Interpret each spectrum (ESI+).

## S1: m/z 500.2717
**>33%** 70.0652 [C4H8N+]
**8-33%** 72.0808 [C4H10N+]; 86.0964 [C5H12N+]; 272.1608 [C12H22N3O4+]
**<8%** 71.0685; 84.0444 [C4H6NO+]; 84.0808; 102.0550; 110.0713 [C5H8N3+]; 116.0706 [C5H10NO2+]; 127.0866 [C6H11N2O+]; 129.1022 [C6H13N2O+]; 143.1179; 155.0816; 169.1336 [C9H17N2O+]; 173.0922; 187.1078; 197.1286 [C10H17N2O2+]; 199.1079; 201.1235 [C9H17N2O3+]; 215.1391 [C10H19N2O3+]; 217.1183; 227.1024; 229.1189; 229.1546; 288.1194; 344.1814 [C15H26N3O6+]; 500.2786
Result: Tentative composition C22H38N5O8+. It comes off at 2.3 min.

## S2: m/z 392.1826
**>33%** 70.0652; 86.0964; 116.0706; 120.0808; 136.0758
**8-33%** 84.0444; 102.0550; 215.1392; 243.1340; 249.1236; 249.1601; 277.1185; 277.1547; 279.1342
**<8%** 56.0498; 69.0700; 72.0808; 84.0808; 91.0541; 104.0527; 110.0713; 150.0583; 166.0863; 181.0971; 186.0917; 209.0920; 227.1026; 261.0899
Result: By mass alone: 166.0863 C9H12NO2+, 136.0758 C8H10NO+, 120.0808 C8H10N+, 116.0706 C5H10NO2+, 110.0713 C5H8N3+, 102.0550 C4H8NO2+, 86.0964 C5H12N+, 84.0444 C4H6NO+, 72.0808 C4H10N+, 70.0652 C4H8N+, 69.0700 C5H9+. Tentative formulas, best first: C19H26N3O6+ (97% of fragment height). It comes off at 2.2 min.

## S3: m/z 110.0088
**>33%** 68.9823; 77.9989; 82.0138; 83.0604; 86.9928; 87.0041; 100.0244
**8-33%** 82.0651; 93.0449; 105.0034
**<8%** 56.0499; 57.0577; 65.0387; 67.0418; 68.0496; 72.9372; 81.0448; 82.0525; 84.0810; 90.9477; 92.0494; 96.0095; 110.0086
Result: Likely magnesium adduct ion: MgC3H4NO2+. It comes off at 2.2 min.

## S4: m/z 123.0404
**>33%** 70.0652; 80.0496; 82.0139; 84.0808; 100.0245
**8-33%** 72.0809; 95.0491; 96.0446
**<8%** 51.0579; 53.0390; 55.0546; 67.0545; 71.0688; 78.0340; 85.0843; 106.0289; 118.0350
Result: Likely magnesium adduct ion: MgC4H7N2O+. A better scan would help confirm this. It comes off at 2.2 min.

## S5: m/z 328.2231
**>33%** 70.0652 [C4H8N+]; 86.0964 [C5H12N+]; 215.1391 [C10H19N2O3+]
**8-33%** 72.0808 [C4H10N+]; 116.0706 [C5H10NO2+]; 185.1650 [C10H21N2O+]; 213.1599 [C11H21N2O2+]; 229.1547 [C11H21N2O3+ (loss of C5H9NO)]; 328.2231 [C16H30N3O4+ (precursor)]
**<8%** 55.0546; 69.0700; 98.0601; 110.0713; 169.1336; 183.1493 [C10H19N2O+]; 197.1284; 211.1442 [C11H19N2O2+]
Result: Tentatively Leu-Val-Pro, CC(C)CC(N)C(=O)NC(C(=O)N1CCCC1C(=O)O)C(C)C or a related isomer (C16H29N3O4, [M+H]+). Class: Carboxylic acids and derivatives. It comes off at 2.3 min.
Chance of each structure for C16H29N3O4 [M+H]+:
  Ile-Val-Pro, CCC(C)C(N)C(=O)NC(C(=O)N1CCCC1C(=O)O)C(C)C: 0.14
  Leu-Val-Pro, CC(C)CC(N)C(=O)NC(C(=O)N1CCCC1C(=O)O)C(C)C: 0.06
  Val-Ile-Pro, CCC(C)C(NC(=O)C(N)C(C)C)C(=O)N1CCCC1C(=O)O: 0.06
  none of these: 0.74

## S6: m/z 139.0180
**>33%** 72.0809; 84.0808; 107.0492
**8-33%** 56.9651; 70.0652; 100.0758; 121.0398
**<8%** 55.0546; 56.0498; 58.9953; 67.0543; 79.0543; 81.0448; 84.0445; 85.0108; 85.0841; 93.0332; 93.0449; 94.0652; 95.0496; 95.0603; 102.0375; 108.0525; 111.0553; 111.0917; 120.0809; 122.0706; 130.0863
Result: Reads as inorganic or metal-containing ion. A better scan would help confirm this. It comes off at 2.2 min.

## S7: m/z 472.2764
**>33%** 70.0652 [C4H8N+]; 187.1078 [C8H15N2O3+]
**8-33%** 86.0964 [C5H12N+]; 173.0921 [C7H13N2O3+]
**<8%** 72.0808 [C4H10N+]; 74.0601 [C3H8NO+]; 84.0444 [C4H6NO+]; 84.0808; 101.0710; 110.0713; 116.0706; 127.0867; 129.1022; 153.1022; 157.1335 [C8H17N2O+]; 171.1128; 181.0970; 185.1285; 201.1236; 215.1391; 217.1183; 229.1547 [C11H21N2O3+]; 244.1295; 270.1449; 286.1760; 288.1554 [C12H22N3O5+]; 454.2693; 472.2799 [C21H38N5O7+ (precursor)]
Result: Ion C21H38N5O7+, likely [M+H]+ of C21H37N5O7; structure open. Class: Polypeptides. It comes off at 2.2 min.

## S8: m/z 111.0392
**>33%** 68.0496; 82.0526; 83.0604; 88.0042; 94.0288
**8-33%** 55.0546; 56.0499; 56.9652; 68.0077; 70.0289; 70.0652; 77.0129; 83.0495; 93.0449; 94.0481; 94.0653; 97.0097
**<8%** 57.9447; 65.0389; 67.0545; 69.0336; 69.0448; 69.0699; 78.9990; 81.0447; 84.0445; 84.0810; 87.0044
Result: Unknown. It comes off at 2.3 min.

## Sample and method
Organism: Mus musculus
Acquired on: Q Exactive
Material: small intestine contents
Method: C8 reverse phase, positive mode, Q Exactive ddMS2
Time: 89 days post infection
Treatment: uninfected control
Title: Mice GIMap Small-Intestine Positive
